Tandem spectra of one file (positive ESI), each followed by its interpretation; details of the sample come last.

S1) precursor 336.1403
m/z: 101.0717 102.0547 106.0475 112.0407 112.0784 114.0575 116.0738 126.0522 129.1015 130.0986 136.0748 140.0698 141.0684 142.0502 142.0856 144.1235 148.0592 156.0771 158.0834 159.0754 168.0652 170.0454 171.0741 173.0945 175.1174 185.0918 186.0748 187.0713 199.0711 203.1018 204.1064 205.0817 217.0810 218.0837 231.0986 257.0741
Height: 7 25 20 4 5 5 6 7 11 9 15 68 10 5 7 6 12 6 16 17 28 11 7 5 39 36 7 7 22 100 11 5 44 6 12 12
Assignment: [M+H]+ of C12H21N3O8; a weak lead is Thr-Glu-Ser, CC(O)C(N)C(=O)NC(CCC(=O)O)C(=O)NC(CO)C(=O)O or something close to it. Class: Polypeptides. Confidence 0.51. Retention time: 61 s.
Fragment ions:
  m/z 102.0547 C4H8NO2+
  m/z 129.1015 C6H13N2O+
  m/z 136.0748 C8H10NO+
  m/z 140.0698 C7H10NO2+
  m/z 141.0684 C11H9+
  m/z 142.0502 C6H8NO3+
  m/z 142.0856 C7H12NO2+
  m/z 148.0592 C5H10NO4+
  m/z 158.0834 C10H10N2+•
  m/z 159.0754 C6H11N2O3+
  m/z 168.0652 C8H10NO3+
  m/z 185.0918 C8H13N2O3+
  m/z 186.0748 C8H12NO4+
  m/z 187.0713 C7H11N2O4+
  m/z 199.0711 C8H11N2O4+
  m/z 203.1018 C8H15N2O4+
  m/z 205.0817 C7H13N2O5+
  m/z 217.0810 C8H13N2O5+
Chance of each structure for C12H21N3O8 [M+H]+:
  0.37 Thr-Glu-Ser, CC(O)C(N)C(=O)NC(CCC(=O)O)C(=O)NC(CO)C(=O)O
  0.63 something else

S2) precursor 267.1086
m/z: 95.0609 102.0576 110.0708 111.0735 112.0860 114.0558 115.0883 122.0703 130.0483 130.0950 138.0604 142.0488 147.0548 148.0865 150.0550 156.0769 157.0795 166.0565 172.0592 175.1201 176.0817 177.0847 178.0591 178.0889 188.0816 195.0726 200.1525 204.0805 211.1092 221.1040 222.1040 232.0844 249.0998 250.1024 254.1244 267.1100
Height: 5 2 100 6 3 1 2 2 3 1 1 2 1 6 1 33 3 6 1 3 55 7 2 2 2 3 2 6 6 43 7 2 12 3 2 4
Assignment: Best ion formula, uncertain: C11H15N4O4+. The call may need more than this one scan. Confidence 0.82. Retention time: 65 s.
Fragment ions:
  m/z 110.0708 C5H8N3+
  m/z 148.0865 C8H10N3+
  m/z 156.0769 C6H10N3O2+
  m/z 176.0817 C9H10N3O+ (loss of C2H5NO3)
  m/z 267.1100 C11H15N4O4+ precursor
Chance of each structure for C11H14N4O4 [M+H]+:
  0.10 O=C1CCC(C(=O)NC(Cc2cnc[nH]2)C(=O)O)N1
  0.04 O=C(O)CCC1NC(=O)C(Cc2cnc[nH]2)NC1=O (in silico)
  0.86 something else

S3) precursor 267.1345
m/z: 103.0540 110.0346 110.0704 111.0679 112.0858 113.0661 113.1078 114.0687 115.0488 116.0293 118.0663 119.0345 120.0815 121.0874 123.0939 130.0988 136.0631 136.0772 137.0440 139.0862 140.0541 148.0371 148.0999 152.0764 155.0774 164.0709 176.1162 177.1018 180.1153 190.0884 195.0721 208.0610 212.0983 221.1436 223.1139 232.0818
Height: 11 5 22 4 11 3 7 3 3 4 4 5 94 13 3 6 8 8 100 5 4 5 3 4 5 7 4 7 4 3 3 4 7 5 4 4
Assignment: Small ions: 139.0862 C7H11N2O+, 112.0858 C5H10N3+, 110.0704 C5H8N3+, 103.0540 C8H7+. Often a marker: 110.0704 (histidine immonium); isomers are possible. Formula: undetermined. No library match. Retention time: 115 s.

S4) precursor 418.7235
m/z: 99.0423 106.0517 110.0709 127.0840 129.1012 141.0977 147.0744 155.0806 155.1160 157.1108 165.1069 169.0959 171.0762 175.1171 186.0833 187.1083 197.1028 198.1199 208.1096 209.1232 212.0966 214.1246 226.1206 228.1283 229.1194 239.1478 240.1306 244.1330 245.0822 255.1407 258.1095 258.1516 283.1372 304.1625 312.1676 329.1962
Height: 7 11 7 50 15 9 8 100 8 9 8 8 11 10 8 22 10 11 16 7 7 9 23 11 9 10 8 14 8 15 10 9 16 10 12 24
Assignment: Small ions: 155.0806 C7H11N2O2+, 110.0709 C5H8N3+. Formula: undetermined. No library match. Retention time: 123 s.

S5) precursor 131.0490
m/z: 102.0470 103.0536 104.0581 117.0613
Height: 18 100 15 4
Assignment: Best ion formula, uncertain: C9H7O+. The call may need more than this one scan. Confidence 0.82. Retention time: 154 s.
Fragment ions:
  m/z 103.0536 C8H7+ (loss of CO)
Chance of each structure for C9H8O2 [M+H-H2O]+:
  0.15 Cinnamic acid, O=C(O)C=Cc1ccccc1
  0.85 something else

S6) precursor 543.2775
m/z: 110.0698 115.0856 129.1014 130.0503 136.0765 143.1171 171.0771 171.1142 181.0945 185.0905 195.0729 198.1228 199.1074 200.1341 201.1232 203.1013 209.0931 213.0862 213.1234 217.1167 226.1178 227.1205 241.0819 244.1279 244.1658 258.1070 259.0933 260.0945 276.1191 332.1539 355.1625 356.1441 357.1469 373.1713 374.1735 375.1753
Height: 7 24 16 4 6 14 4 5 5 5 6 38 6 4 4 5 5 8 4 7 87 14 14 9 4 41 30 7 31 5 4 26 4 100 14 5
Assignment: Likely formula C23H38N6O9 ([M+H]+, ion C23H39N6O9+). Confidence 0.90. Retention time: 226 s.
Fragment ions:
  m/z 110.0698 C5H8N3+
  m/z 115.0856 C5H11N2O+
  m/z 129.1014 C6H13N2O+
  m/z 130.0503 C5H8NO3+
  m/z 143.1171 C7H15N2O+
  m/z 185.0905 C8H13N2O3+
  m/z 198.1228 C9H16N3O2+
  m/z 199.1074 C9H15N2O3+
  m/z 201.1232 C9H17N2O3+
  m/z 203.1013 C8H15N2O4+
  m/z 213.0862 C9H13N2O4+
  m/z 217.1167 C9H17N2O4+
  m/z 226.1178 C10H16N3O3+
  m/z 241.0819 C11H9N6O+
  m/z 244.1279 C10H18N3O4+
  m/z 258.1070 C10H16N3O5+
  m/z 259.0933 C11H11N6O2+
  m/z 332.1539 C12H22N5O6+
  m/z 355.1625 C20H23N2O4+
  m/z 356.1441 C15H22N3O7+

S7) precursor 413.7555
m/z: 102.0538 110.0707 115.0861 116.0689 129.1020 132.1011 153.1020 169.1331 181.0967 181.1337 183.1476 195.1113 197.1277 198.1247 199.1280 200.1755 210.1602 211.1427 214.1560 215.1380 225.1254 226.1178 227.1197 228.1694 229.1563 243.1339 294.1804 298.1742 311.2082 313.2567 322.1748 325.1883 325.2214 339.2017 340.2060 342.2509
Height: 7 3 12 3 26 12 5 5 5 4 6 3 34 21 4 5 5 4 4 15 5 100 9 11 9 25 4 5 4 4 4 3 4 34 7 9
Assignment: Small ions: 169.1331 C9H17N2O+, 129.1020 C6H13N2O+, 115.0861 C5H11N2O+, 102.0538 C4H8NO2+. Formula: undetermined. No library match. Retention time: 265 s.

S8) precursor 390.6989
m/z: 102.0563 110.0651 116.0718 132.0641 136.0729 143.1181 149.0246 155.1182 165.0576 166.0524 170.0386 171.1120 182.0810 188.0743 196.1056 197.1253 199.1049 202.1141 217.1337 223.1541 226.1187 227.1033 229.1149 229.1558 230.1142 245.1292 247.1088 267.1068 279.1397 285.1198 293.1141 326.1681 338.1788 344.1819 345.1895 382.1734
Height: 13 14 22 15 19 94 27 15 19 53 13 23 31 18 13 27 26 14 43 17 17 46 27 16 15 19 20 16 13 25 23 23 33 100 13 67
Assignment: Small ions: 171.1120 C8H15N2O2+. Formula: undetermined. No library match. Retention time: 284 s.

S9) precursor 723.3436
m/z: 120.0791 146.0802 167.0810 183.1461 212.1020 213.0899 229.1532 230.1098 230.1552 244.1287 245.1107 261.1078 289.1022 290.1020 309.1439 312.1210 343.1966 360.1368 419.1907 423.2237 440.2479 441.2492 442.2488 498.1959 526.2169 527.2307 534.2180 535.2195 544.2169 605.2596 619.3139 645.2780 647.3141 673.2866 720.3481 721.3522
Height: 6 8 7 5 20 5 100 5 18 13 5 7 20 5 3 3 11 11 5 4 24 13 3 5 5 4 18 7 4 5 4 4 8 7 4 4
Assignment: Small ions: 167.0810 C8H11N2O2+, 146.0802 C6H12NO3+. Formula: undetermined. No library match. Retention time: 357 s.

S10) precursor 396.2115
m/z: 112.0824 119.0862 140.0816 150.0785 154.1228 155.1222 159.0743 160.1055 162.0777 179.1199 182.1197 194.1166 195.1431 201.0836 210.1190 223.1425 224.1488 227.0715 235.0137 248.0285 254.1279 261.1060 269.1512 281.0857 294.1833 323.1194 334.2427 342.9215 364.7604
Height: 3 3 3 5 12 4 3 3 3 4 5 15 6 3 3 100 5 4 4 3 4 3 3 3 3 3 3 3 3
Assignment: Ion formula C19H30N3O6+; adduct and structure open. This scan alone may not settle the call. Confidence 0.91. Retention time: 411 s.
Fragment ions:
  m/z 154.1228 C9H16NO+
  m/z 194.1166 C11H16NO2+
  m/z 223.1425 C12H19N2O2+

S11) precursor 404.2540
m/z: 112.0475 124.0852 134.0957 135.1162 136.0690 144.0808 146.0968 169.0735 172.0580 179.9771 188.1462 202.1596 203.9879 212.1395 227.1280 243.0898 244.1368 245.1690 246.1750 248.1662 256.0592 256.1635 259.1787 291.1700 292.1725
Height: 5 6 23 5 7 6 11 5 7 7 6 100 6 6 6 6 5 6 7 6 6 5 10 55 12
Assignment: Small ions: 144.0808 C10H10N+, 135.1162 C10H15+, 134.0957 C9H12N+. Formula: undetermined. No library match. Retention time: 427 s.

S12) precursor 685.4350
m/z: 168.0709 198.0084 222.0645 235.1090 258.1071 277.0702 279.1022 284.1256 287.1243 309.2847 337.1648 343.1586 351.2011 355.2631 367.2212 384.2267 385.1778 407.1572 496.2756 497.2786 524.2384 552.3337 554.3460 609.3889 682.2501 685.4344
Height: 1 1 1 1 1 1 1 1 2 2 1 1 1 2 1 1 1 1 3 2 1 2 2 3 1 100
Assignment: Best ion formula, uncertain: C42H63NaO4P+. This ion alone may not settle the call. Retention time: 580 s.

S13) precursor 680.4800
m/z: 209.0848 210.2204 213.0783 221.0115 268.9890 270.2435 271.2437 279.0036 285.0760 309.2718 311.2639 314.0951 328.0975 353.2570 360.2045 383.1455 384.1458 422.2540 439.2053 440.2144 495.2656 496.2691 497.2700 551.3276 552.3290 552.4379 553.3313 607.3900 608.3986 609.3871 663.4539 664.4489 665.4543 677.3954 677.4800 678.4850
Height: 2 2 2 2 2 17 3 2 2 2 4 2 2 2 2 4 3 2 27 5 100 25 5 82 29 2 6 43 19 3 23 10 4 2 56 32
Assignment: [M+NH4]+ of C42H63O4P, probably Tris(2,4-di-tert-butylphenyl)phosphate, CC(C)(C)c1ccc(OP(=O)(Oc2ccc(C(C)(C)C)cc2C(C)(C)C)Oc2ccc(C(C)(C)C)cc2C(C)(C)C)c(C(C)(C)C)c1. Class: Organic phosphoric acids and derivatives. Confidence 0.72. Retention time: 583 s.
Fragment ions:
  m/z 495.2656 C30H40O4P+
  m/z 551.3276 C34H48O4P+
  m/z 607.3900 C38H56O4P+ (loss of C4H11N)
  m/z 608.3986 C38H57O4P+•
  m/z 664.4489 C41H63NO4P+ (loss of CH4)
Chance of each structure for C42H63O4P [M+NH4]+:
  0.72 Tris(2,4-di-tert-butylphenyl)phosphate, CC(C)(C)c1ccc(OP(=O)(Oc2ccc(C(C)(C)C)cc2C(C)(C)C)Oc2ccc(C(C)(C)C)cc2C(C)(C)C)c(C(C)(C)C)c1
  0.28 something else

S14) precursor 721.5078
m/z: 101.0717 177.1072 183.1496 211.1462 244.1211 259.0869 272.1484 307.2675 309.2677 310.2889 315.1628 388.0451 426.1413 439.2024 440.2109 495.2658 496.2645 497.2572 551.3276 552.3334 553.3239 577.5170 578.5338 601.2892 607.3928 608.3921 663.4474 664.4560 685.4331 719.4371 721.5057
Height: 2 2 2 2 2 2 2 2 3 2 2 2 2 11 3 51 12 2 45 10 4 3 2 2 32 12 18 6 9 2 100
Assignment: Best ion formula, uncertain: C44H70N2O4P+. This ion alone may not settle the call. Confidence 0.60. Retention time: 584 s.
Fragment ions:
  m/z 439.2024 C26H32O4P+
  m/z 495.2658 C30H40O4P+
  m/z 551.3276 C34H48O4P+
  m/z 664.4560 C42H65O4P+•
  m/z 721.5057 C44H70N2O4P+ precursor

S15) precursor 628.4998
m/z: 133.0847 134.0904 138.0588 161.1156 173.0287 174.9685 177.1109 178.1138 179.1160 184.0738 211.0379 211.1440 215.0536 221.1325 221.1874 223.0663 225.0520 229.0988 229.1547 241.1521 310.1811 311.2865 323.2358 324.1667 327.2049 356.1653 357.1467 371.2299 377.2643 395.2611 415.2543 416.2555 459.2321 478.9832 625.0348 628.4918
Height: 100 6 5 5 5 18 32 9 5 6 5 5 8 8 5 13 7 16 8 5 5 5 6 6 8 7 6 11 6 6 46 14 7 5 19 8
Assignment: Likely formula C32H66O10 ([M+NH4]+, ion C32H70NO10+). Retention time: 586 s.

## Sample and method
MS platform: maXis
Preparation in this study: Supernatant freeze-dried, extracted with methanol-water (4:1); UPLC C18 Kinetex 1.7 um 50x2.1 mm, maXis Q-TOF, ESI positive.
Extract: methanol-water (4:1)
Medium: BHI broth, anaerobic
Time: day 10
Run type: medium control
Study: C.acnes and S.aureus BHI coculture
